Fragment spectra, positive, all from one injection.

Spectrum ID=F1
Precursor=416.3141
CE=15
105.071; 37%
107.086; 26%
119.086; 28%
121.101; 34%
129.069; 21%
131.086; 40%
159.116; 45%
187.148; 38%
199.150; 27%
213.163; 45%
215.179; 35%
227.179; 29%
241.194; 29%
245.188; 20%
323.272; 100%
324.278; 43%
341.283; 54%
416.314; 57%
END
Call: [M+H-H2O]+ of C26H43NO4; probably Glycolithocholic acid, CC(CCC(=O)NCC(=O)O)C1CCC2C3CCC4CC(O)CCC4(C)C3CCC12C or a near isomer. Likely class: Steroids and steroid derivatives. Confidence 0.78. Eluted at 7.5 min.
Chance of each structure for C26H43NO4 [M+H-H2O]+: Glycolithocholic acid, CC(CCC(=O)NCC(=O)O)C1CCC2C3CCC4CC(O)CCC4(C)C3CCC12C 21%; none of these 79%
Annotated peaks: 105.071 = C8H9+; 107.086 = C8H11+; 119.086 = C9H11+; 121.101 = C9H13+; 129.069 = C10H9+; 131.086 = C10H11+; 159.116 = C12H15+; 187.148 = C14H19+; 199.150 = C15H19+; 213.163 = C16H21+; 215.179 = C16H23+; 227.179 = C17H23+; 241.194 = C18H25+; 323.272 = C24H35+ loss of C2H7NO3; 341.283 = C24H37O+ loss of C2H5NO2; 416.314 = C26H42NO3+ (precursor)

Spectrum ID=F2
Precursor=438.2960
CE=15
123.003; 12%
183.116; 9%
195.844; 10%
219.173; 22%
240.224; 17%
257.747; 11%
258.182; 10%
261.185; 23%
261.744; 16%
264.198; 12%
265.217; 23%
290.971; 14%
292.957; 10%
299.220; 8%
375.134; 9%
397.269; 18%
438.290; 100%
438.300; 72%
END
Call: Composition C26H41NNaO3+; not identified further. This ion alone may not settle the call. Eluted at 7.5 min.

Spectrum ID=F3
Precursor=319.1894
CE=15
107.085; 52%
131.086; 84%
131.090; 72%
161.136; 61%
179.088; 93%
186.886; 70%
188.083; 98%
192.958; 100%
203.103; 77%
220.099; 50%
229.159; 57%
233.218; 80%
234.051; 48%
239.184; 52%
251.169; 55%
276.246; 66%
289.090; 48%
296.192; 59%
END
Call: Tentative composition C19H27O4+. This scan alone may not settle the call. Some main peaks are unassigned, so the spectrum may be mixed. Eluted at 7.5 min.

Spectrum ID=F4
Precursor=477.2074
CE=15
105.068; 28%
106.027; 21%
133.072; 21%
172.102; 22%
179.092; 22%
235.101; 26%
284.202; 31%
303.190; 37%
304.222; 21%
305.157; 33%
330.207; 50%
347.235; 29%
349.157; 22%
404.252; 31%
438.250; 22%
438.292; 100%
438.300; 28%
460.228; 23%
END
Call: No confident match or formula. Eluted at 7.5 min.

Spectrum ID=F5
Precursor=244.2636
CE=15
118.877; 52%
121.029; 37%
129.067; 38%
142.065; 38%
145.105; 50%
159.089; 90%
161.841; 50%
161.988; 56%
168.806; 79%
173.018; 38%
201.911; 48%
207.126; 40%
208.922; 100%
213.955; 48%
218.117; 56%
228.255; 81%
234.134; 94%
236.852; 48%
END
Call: Tentative composition C15H34NO+. Some main peaks are unassigned, so the spectrum may be mixed. Eluted at 7.6 min.

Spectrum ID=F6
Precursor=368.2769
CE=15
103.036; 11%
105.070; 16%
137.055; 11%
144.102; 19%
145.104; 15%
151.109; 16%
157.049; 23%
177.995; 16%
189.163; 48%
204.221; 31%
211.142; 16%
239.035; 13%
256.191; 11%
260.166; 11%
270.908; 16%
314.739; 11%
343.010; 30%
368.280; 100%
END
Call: Tentative composition C21H38NO4+. This scan alone may not settle the call. Some main peaks are unassigned, so the spectrum may be mixed. Eluted at 7.6 min.

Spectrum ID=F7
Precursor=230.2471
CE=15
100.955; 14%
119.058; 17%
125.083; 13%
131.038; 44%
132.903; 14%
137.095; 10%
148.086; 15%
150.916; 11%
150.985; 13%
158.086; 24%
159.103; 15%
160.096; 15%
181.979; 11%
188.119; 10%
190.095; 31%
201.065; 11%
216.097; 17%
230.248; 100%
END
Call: Tentative composition C14H32NO+. This scan alone may not settle the call. Some main peaks are unassigned, so the spectrum may be mixed. Eluted at 7.6 min.

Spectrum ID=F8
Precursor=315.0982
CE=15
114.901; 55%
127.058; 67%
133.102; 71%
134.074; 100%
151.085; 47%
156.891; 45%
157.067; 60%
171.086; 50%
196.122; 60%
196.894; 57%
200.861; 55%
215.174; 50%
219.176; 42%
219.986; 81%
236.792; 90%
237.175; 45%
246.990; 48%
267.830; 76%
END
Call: Tentative composition C16H20KO4+. This ion alone may not settle the call. Some main peaks are unassigned, so the spectrum may be mixed. Eluted at 7.7 min.

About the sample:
Acquired on: Waters SYNAPT G2-S
